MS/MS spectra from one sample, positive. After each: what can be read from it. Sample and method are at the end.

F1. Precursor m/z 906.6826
strong (>30%): 906.6732 [C45H96NO16+ precursor]
medium (5-30%): 73.0655 [C4H9O+] 117.0897 165.0908 [C10H13O2+] 473.2804 484.3488 [C23H50NO9+] 523.3833 719.4891 775.4632 889.6436 [C45H93O16+ (loss of NH3)]
Result: Tentative composition C45H96NO16+. This scan alone may not settle the call. Retention time: 181 s.

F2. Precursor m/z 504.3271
strong (>30%): 89.0613 239.1489 [C10H23O6+] 400.9817 407.3364 [C22H47O6+ (loss of H3NO3S)]
medium (5-30%): 71.0859 [C5H11+] 85.1011 [C6H13+] 99.1181 109.1012 [C8H13+] 113.0597 [C6H9O2+] 127.1454 133.0857 [C6H13O3+] 135.1022 [C6H15O3+] 177.1101 184.0742 187.1319 [C10H19O3+] 209.0751 425.3311
weak (<5%): 151.0943
Result: Composition C22H50NO9S+; not identified further. Likely class: Organic sulfuric acids and derivatives. Retention time: 185 s.

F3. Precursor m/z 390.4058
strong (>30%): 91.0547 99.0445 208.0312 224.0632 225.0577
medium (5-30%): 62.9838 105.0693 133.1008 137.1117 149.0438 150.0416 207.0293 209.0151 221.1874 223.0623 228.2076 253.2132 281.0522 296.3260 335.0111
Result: Small ions: 133.1008 C10H13+, 105.0693 C8H9+, 99.0445 C5H7O2+, 91.0547 C7H7+. Commonly read as 91.0547 (benzyl or tropylium), though other structures fit. Retention time: 192 s.

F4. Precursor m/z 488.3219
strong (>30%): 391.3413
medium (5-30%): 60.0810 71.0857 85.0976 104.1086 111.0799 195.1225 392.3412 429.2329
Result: Small ions: 71.0857 C5H11+, 60.0810 C3H10N+. Retention time: 201 s.

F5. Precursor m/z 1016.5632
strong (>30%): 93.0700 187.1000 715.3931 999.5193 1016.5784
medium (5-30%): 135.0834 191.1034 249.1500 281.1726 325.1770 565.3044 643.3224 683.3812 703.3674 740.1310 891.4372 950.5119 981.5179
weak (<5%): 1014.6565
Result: Neutral losses: H2O + NH3 to 981.5179. Small ions: 93.0700 C7H9+. Retention time: 202 s.

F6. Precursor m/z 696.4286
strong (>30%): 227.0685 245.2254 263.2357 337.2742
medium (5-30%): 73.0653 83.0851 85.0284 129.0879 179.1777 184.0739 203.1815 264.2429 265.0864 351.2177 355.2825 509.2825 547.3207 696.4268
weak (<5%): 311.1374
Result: Small ions: 85.0284 C4H5O2+, 83.0851 C6H11+, 73.0653 C4H9O+. Retention time: 204 s.

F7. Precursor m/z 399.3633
strong (>30%): 296.2942 [C19H38NO+ (loss of C4H9NO2)]
medium (5-30%): 107.0872 147.1151 297.3009
weak (<5%): 179.1741
Result: [M+H]+ of C23H46N2O3; probably pendecamaine, CCCCCCCCCCCCCCCC(=O)NCCC[N+](C)(C)CC(=O)[O-] or a near isomer. Retention time: 215 s.
Structure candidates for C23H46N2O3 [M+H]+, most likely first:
pendecamaine, CCCCCCCCCCCCCCCC(=O)NCCC[N+](C)(C)CC(=O)[O-], p=80%
none of these, p=20%

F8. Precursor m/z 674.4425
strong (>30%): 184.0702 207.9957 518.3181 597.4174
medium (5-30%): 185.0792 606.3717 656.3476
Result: Tentative composition C35H65NO9P+. This scan alone may not settle the call. Retention time: 216 s.

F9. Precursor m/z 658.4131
strong (>30%): 82.0654 [C5H8N+] 86.0972 [C5H12N+] 89.0609 133.0852 177.1153 [C11H15NO+•] 475.3364 [C27H48NaO5+ (loss of C5H14NO4P)] 599.3349 [C29H53NaO9P+ (loss of C3H9N)] 658.4088 [C32H62NNaO9P+ precursor]
medium (5-30%): 169.0217 363.2883 518.3303 594.2587
weak (<5%): 600.3630
Result: Tentatively the lipid PC 24:1;O (C32H62NO9P, [M+Na]+). Another ion of the same compound would help confirm this. Retention time: 220 s.

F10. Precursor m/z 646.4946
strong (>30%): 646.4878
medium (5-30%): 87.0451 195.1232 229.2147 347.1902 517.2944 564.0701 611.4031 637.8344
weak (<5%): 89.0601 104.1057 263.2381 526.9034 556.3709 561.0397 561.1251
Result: Small ions: 89.0601 C4H9O2+, 87.0451 C4H7O2+. Commonly read as 89.0601 (polyethylene glycol unit), though other structures fit. Retention time: 239 s.

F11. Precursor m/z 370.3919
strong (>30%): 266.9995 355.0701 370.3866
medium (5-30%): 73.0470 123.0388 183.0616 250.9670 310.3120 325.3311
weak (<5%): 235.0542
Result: Reads as siloxane background ion. Retention time: 247 s.

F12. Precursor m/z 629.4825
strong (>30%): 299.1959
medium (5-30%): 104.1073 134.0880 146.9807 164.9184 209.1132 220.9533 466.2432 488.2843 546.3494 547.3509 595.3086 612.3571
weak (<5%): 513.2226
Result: Tentative composition C39H65O6+. Much of the strong signal is not assigned to this ion. Retention time: 253 s.

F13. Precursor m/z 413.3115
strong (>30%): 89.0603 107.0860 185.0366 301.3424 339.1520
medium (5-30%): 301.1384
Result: Small ions: 107.0860 C8H11+, 89.0603 C4H9O2+. Commonly read as 89.0603 (polyethylene glycol unit), though other structures fit. Retention time: 284 s.

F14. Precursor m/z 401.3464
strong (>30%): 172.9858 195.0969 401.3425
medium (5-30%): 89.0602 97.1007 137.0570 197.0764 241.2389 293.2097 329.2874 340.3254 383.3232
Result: Tentative composition C27H45O2+. This scan alone may not settle the call. Retention time: 290 s.

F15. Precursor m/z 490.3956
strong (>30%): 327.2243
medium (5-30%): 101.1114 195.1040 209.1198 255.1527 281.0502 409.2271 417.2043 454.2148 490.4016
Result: Tentative composition C30H52NO4+. This scan alone may not settle the call. Much of the strong signal is not assigned to this ion. Retention time: 292 s.

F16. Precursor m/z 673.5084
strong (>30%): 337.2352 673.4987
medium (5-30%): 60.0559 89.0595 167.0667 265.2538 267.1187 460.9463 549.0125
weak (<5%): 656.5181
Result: Candidate ion formulas, none certain: C39H70NaO7+ 0.09. Small ions: 89.0595 C4H9O2+. Commonly read as 89.0595 (polyethylene glycol unit), though other structures fit. Retention time: 305 s.

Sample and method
Mass spectrometer: 6560 Q-TOF LC/MS
Preparation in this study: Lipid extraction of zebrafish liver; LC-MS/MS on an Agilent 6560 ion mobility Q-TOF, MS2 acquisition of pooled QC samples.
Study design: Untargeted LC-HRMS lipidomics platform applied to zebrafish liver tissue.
Sample: run type: pooled QC
Study: Lipidomics of zebrafish liver tissues
Tags: lipidomics
